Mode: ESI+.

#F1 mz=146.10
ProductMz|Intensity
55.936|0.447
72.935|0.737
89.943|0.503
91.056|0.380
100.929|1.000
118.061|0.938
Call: Likely inorganic or metal-containing ion. This scan alone may not settle the call. Observed at 8.7 min.

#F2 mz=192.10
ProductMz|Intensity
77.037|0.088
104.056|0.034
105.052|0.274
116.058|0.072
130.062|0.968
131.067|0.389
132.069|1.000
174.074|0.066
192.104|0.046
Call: Likely inorganic or metal-containing ion. This scan alone may not settle the call. Observed at 8.6 min.

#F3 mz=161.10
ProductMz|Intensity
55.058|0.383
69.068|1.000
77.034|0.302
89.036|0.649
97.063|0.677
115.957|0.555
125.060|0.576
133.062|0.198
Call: Likely inorganic or metal-containing ion. This scan alone may not settle the call. Observed at 8.7 min.

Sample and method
Species: Mus musculus
Instrument: ABI Sciex 5600 TripleTOF
Study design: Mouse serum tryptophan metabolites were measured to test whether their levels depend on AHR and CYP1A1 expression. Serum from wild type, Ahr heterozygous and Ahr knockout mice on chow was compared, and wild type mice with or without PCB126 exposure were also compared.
Material: serum
Genotype: wild type
Treatment: none (chow diet)
Sample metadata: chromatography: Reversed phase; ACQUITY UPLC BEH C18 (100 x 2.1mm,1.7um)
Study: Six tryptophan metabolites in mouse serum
